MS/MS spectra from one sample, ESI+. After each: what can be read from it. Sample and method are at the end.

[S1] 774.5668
Large	184.0733
Medium	754.6118	631.5709	630.5622 [C37H76NO6+ (C5H5O3P lost)]	282.2880	264.2709	252.2743	185.0777	126.0197	89.0601
-> A weak lead: PC 34:2;O, C42H80NO9P, [M+H]+. RT 499 s.

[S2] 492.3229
Large	363.1729 [C20H28O4P+ (C8H19N lost)]	307.1107 [C16H20O4P+ (C12H27N lost)]	251.0481
Medium	475.2961 [C28H44O4P+ (NH3 lost)]	419.2387	364.1763	344.2786	252.0473	140.0632	109.0631 [C7H9O+]
-> Tentative composition C28H47NO4P+. The call may need more than this one scan. RT 500 s.
Ranked candidates for C28H43O4P [M+NH4]+: bis(2,4-ditert-butylphenyl) hydrogen phosphate, CC(C)(C)c1ccc(OP(=O)(O)Oc2ccc(C(C)(C)C)cc2C(C)(C)C)c(C(C)(C)C)c1 (19%) | bis(2,6-ditert-butylphenyl) hydrogen phosphate, CC(C)(C)c1cccc(C(C)(C)C)c1OP(=O)(O)Oc1c(C(C)(C)C)cccc1C(C)(C)C (5%) | none of these (76%)

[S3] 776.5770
Large	184.0737
Medium	776.5733 [C42H83NO9P+ precursor]	774.5540	758.5523	634.5723 [C40H76NO4+ (C2H7O5P lost)]	307.1679	252.2647	185.0781	162.9617	87.0493
-> Likely the lipid PC 34:1;O (C42H82NO9P, [M+H]+). RT 500 s.

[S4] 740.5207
Large	603.5314 [C39H71O4+ (C2H4NO4P lost)]	602.5197	601.5154 [C39H69O4+ (C2H6NO4P lost)]	184.0715	164.0069
Medium	695.4736	350.0189	204.0888	146.9848 [C4H4O4P+]	130.1523
-> Tentative composition C41H75NO8P+. Likely class: Glycerophospholipids. RT 502 s.

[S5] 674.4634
Large	527.2937	471.2395	433.1878 [C23H29O8+]	415.1734	323.1853 [C18H27O5+]	267.1228 [C14H19O5+]
Medium	416.1831	324.1933 [C21H26NO2+]	219.1742 [C15H23O+ (*Cc1cc(C(C)(C)C)c(O)c(C(C)(C)C)c1)]	161.0799 [C7H13O4+]
-> [M+NH4]+ of C39H60O8, probably CC(C)(C)c1cc(CCC(=O)OCC(CO)(CO)COC(=O)CCc2cc(C(C)(C)C)c(O)c(C(C)(C)C)c2)cc(C(C)(C)C)c1O. RT 511 s.
Ranked candidates for C39H60O8 [M+NH4]+: CC(C)(C)c1cc(CCC(=O)OCC(CO)(CO)COC(=O)CCc2cc(C(C)(C)C)c(O)c(C(C)(C)C)c2)cc(C(C)(C)C)c1O (73%) | none of these (27%)

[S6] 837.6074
Large	184.0733
Medium	837.6002 [C47H86N2O8P+ precursor]	835.6594	774.5081	578.5131 [C36H68NO4+]	577.5177	285.2391 [C17H33O3+]	283.0199	185.0756	125.0018
-> Ion C47H86N2O8P+, likely [M+NH4]+ of C47H82NO8P; structure open. Likely class: Glycerophospholipids. RT 518 s.

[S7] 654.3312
Large	638.3038 [C32H50NO8P2+ (CH4 lost)]	637.3055 [C33H51O8P2+ (NH3 lost)]	582.2458	581.2424 [C29H43O8P2+ (C4H11N lost)]	337.0206
Medium	583.2555 [C29H45O8P2+ (C4H9N lost)]	526.1844	525.1794 [C25H35O8P2+ (C8H19N lost)]	393.0861 [C15H23O8P2+]	264.2676 [C18H34N+]
-> Tentative composition C33H54NO8P2+. The call may need more than this one scan. RT 519 s.

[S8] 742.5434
Large	605.5476 [C39H73O4+ (C2H4NO4P lost)]	603.5321 [C39H71O4+ (C2H6NO4P lost)]	602.5204 [C35H73NO4P+ (C6H4O4 lost)]	601.5146 [C39H69O4+ (C2H8NO4P lost)]	184.0744
Medium	684.5107	604.5360	599.5074	185.0715	164.0099 [C4H7NO4P+]
-> Tentative composition C41H77NO8P+. A better scan would help confirm this. RT 525 s.

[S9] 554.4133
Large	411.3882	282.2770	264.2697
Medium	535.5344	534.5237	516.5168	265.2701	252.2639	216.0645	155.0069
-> Formula: undetermined. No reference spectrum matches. RT 565 s.

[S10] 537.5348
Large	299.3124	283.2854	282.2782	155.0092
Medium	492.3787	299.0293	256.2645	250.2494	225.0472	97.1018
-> Low-mass fragments fit 97.1018 C7H13+. Formula: undetermined. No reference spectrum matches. RT 591 s.

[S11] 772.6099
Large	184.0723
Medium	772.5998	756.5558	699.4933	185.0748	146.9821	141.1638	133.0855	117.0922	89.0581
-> Low-mass fragments fit 141.1638 C10H21+, 89.0581 C4H9O2+. Formula: undetermined. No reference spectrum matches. RT 594 s.

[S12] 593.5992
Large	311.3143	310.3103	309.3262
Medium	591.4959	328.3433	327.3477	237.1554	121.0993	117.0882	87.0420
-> Tentative composition C38H77N2O2+. Some main peaks are unassigned, so the spectrum may be mixed. RT 604 s.

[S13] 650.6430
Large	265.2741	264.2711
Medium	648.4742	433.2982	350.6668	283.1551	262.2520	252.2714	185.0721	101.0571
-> Tentative composition C42H84NO3+. RT 607 s.

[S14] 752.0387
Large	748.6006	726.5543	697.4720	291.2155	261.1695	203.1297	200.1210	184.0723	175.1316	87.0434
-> Low-mass fragments fit 87.0434 C4H7O2+. Formula: undetermined. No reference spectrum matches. RT 608 s.

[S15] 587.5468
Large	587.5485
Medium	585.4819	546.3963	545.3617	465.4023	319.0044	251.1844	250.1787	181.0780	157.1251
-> The ion is C36H72N2NaO2+. Another ion of the same compound would help confirm this. RT 619 s.

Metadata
Species named by the depositors: Homo sapiens
MS platform: maXis
Preparation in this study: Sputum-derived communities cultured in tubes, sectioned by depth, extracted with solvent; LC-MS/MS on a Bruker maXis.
Treatment: untreated
Material: sputum culture section
Project: 3D WinCF Tubes
Accession: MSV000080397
